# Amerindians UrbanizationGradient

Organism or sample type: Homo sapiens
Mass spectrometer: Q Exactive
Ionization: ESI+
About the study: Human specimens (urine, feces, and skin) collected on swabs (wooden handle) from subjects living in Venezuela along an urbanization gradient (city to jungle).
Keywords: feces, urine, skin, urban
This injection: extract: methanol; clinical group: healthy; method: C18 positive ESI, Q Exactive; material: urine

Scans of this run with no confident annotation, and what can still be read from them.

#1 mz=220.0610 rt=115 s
[192.0657, 100] C10H10NO3+ loss of CO
[220.0608, 89] C11H10NO4+ precursor
[174.0551, 11] C10H8NO2+ loss of CH2O2
[75.0266, 6]
[154.0865, 6]
[146.0602, 5] C9H8NO+ loss of C2H2O3
[193.0692, 5]
[116.0707, 3]
[70.0655, 3]
[118.0652, 2]
Assignment: Tentatively 4-hydroxy-8-methoxyquinoline-2-carboxylic acid, COc1cccc2c(O)cc(C(=O)O)nc12 (C11H9NO4, [M+H]+). Class: Quinolines and derivatives.
Possible structures for C11H9NO4 [M+H]+ (probability): 4-hydroxy-8-methoxyquinoline-2-carboxylic acid, COc1cccc2c(O)cc(C(=O)O)nc12 0.55; something else 0.45

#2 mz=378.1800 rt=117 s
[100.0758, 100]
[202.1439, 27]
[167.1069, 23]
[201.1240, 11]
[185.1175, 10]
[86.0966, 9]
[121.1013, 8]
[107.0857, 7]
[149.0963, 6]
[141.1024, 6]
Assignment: Low-mass fragments fit 121.1013 C9H13+, 107.0857 C8H11+, 86.0966 C5H12N+.

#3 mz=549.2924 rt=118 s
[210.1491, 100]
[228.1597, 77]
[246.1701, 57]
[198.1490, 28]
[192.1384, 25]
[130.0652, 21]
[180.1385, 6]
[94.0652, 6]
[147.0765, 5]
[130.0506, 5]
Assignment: Low-mass fragments fit 147.0765 C5H11N2O3+, 130.0652 C9H8N+, 94.0652 C6H8N+. Formula candidates: C27H41N4O8+ (94% of fragment height).

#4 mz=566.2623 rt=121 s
[263.1392, 100] C14H19N2O3+
[116.0708, 70] C5H10NO2+
[70.0656, 60] C4H8N+
[120.0810, 41] C8H10N+
[130.0652, 8] C9H8N+
[264.1427, 4]
[304.1289, 3]
[130.0505, 3]
[147.0766, 2]
[129.0658, 2]
Assignment: Best ion formula, uncertain: C29H36N5O7+.

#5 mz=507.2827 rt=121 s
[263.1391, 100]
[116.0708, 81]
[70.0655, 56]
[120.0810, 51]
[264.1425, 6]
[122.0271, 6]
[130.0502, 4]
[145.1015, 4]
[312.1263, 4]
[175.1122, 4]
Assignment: Low-mass fragments fit 120.0810 C8H10N+, 116.0708 C5H10NO2+, 70.0655 C4H8N+.

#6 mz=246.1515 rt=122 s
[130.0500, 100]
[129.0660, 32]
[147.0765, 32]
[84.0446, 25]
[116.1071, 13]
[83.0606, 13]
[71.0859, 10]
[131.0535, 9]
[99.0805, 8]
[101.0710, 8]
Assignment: Low-mass fragments fit 84.0446 C4H6NO+, 71.0859 C5H11+.

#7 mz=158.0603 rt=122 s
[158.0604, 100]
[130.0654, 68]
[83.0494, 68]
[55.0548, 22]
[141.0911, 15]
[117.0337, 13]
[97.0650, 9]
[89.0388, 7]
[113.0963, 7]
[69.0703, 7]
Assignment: Best ion formula, uncertain: C10H8NO+.

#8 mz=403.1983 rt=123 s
[209.1538, 100] C13H21O2+ loss of C6H10O7
[149.0963, 60] C10H13O+
[125.0962, 41] C8H13O+
[191.1432, 35] C13H19O+
[228.1167, 34]
[191.1069, 25] C12H15O2+
[227.1273, 14] C12H19O4+ loss of C7H12O5
[151.1119, 12] C10H15O+
[153.0912, 11] C9H13O2+
[145.1013, 10] C11H13+
Assignment: Likely formula C19H30O9 ([M+H]+, ion C19H31O9+).

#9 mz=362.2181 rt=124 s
[362.2179, 100] C17H32NO7+ precursor
[85.0286, 93] C4H5O2+
[137.0963, 28] C9H13O+
[165.0913, 24] C10H13O2+ loss of C7H19NO5
[119.0857, 22] C9H11+
[60.0813, 21] C3H10N+
[186.0529, 16] C8H10O5+•
[145.0498, 10] C6H9O4+
[167.1069, 10] C10H15O2+ loss of C7H17NO5
[95.0857, 10] C7H11+
Assignment: Tentatively the lipid CAR 10:1;O3 (C17H31NO7, [M+H]+).

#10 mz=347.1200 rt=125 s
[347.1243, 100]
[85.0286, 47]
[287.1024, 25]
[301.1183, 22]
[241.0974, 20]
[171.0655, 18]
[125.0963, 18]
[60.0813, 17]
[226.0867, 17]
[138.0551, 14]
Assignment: Low-mass fragments fit 85.0286 C4H5O2+, 60.0813 C3H10N+.

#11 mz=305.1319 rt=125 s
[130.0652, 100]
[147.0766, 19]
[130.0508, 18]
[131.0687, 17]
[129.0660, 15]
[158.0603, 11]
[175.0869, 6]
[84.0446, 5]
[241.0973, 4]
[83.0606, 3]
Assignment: Low-mass fragments fit 147.0766 C5H11N2O3+, 130.0652 C9H8N+, 129.0660 C5H9N2O2+, 84.0446 C4H6NO+.

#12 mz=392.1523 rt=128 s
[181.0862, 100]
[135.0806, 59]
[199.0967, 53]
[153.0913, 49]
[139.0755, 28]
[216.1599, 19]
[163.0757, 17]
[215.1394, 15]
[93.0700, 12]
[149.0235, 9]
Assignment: Low-mass fragments fit 93.0700 C7H9+. Formula candidates: C20H26NO5S+ (92% of fragment height).

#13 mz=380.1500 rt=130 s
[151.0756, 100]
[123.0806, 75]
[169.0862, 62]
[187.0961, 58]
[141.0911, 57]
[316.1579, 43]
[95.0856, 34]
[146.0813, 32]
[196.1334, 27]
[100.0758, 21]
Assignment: Low-mass fragments fit 146.0813 C6H12NO3+, 95.0856 C7H11+.

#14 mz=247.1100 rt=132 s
[91.0544, 100] C7H7+ loss of C6H8N2O3
[129.0659, 65] C5H9N2O2+ loss of C8H6O
[136.0759, 58] C8H10NO+ loss of C5H5NO2
[84.0446, 57] C4H6NO+ loss of C9H9NO2
[133.1013, 25] C10H13+ loss of C3H2N2O3
[169.1226, 25]
[211.1331, 15]
[151.1120, 13] C10H15O+ loss of C3N2O2
[147.1171, 12] C11H15+ loss of C2N2O3
[130.0500, 12] C5H8NO3+ loss of C8H7N
Assignment: Likely formula C13H14N2O3 ([M+H]+, ion C13H15N2O3+).

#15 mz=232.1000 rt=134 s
[89.0421, 100] C4H9S+ (*C(C)CSC)
[116.0707, 70] C5H10NO2+ (*N1CCCC1C(=O)O)
[130.0653, 49] C9H8N+ loss of CH10O3S
[70.0655, 25] C4H8N+ pyrrolinium (proline/pyrrolidine immonium)
[83.0858, 24] C6H11+ loss of C4H7NO3S
[175.0968, 15]
[72.0811, 15] C4H10N+ loss of C6H8O3S
[232.1007, 14] C10H18NO3S+ precursor
[111.0805, 13] C7H11O+ loss of C3H7NO2S
[117.0370, 9] C5H9OS+ (*C(=O)C(C)CSC)
Assignment: Likely S-methylcaptopril, CSCC(C)C(=O)N1CCCC1C(=O)O (C10H17NO3S, [M+H]+). Class: Carboxylic acids and derivatives.
Possible structures for C10H17NO3S [M+H]+ (probability): S-methylcaptopril, CSCC(C)C(=O)N1CCCC1C(=O)O 0.76; something else 0.24
